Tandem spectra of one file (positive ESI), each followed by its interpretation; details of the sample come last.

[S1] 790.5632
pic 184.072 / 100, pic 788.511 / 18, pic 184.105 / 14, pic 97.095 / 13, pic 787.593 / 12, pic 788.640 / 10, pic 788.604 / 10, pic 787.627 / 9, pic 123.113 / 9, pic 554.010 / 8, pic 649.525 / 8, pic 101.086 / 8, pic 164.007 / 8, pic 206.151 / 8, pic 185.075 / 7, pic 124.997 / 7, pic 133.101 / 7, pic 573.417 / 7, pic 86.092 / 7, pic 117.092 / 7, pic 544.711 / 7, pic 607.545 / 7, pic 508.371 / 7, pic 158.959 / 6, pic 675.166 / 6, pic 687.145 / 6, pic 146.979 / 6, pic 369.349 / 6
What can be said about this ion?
Tentatively the lipid PC 34:2;O2 (C42H80NO10P, [M+H]+). Retention 728 s.
Peaks: 607.545 C35H76O5P+ | 508.371 C26H55NO6P+ | 369.349 C27H45+ | 133.101 C10H13+

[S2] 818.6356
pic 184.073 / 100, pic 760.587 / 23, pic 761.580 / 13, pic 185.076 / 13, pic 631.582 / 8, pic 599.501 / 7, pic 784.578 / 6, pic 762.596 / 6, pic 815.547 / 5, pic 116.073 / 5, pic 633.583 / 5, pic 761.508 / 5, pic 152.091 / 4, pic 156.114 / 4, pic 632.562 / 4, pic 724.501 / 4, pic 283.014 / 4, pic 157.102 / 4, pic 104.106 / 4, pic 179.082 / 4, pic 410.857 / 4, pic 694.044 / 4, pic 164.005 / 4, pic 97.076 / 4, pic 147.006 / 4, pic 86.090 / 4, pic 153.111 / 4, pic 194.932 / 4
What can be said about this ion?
Tentative composition C47H90NNaO6P+. This ion alone may not settle the call. Retention 792 s.
Peaks: 761.580 C44H83NaO6P+ (loss of C3H7N)

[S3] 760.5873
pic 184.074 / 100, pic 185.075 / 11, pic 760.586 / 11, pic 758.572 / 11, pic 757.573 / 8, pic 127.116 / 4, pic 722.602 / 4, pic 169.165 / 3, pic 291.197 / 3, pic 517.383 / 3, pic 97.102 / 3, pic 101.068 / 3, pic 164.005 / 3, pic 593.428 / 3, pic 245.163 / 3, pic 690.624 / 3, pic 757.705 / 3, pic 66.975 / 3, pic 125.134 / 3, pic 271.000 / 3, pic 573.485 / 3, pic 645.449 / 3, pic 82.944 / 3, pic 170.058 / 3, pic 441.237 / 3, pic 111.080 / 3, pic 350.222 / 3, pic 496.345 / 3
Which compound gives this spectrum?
Probably PC 34:1, C42H82NO8P, as [M+H]+. Retention 743 s.

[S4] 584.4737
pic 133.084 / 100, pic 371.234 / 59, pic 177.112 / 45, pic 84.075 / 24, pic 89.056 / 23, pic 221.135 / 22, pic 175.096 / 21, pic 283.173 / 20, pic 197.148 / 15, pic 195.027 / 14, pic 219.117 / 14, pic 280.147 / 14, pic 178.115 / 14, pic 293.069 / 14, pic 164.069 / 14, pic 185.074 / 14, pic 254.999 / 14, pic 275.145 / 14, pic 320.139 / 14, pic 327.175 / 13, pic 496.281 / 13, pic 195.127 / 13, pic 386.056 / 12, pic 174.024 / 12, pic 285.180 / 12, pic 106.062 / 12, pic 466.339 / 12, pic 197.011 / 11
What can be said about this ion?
C30H66NO9+; most likely C30H62O9 as [M+NH4]+. No structure assigned. Retention 496 s.

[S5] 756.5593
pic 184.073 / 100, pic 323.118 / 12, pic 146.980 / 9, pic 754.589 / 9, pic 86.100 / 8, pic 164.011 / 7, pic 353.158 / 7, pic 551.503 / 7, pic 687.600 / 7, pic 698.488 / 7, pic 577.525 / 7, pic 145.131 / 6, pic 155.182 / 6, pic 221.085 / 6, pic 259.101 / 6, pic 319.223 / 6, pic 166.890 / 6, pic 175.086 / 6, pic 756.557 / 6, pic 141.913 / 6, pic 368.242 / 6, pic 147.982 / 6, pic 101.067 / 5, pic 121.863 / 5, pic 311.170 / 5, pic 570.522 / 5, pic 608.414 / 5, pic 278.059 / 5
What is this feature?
Tentatively the lipid PC 34:3 (C42H78NO8P, [M+H]+). This scan alone may not settle the call. Retention 653 s.
Peaks: 756.557 precursor | 577.525 C34H74O4P+ | 570.522 C38H68NO2+ | 551.503 C35H67O4+ | 368.242 C20H34NO5+ | 319.223 C20H31O3+

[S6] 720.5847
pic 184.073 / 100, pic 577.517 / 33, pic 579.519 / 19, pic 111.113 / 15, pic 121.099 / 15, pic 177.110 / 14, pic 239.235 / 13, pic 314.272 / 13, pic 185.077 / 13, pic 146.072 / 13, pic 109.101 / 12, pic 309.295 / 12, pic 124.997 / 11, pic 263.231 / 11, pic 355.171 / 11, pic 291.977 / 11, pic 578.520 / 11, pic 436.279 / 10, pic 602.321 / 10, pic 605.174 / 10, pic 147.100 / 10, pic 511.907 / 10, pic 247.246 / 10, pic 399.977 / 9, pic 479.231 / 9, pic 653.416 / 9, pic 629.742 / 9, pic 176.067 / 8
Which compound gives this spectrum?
Probably PC O-32:0, C40H82NO7P, as [M+H]+. Retention 412 s.
Peaks: 577.517 C37H69O4+ | 436.279 C21H43NO6P+ | 239.235 C16H31O+ | 147.100 C7H15O3+ | 121.099 C9H13+ | 109.101 C8H13+

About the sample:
Species named by the depositors: Homo sapiens
MS platform: maXis
Preparation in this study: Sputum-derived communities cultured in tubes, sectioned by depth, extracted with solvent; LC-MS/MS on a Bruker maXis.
Material: sputum culture section
Data set: 3D WinCF Tubes
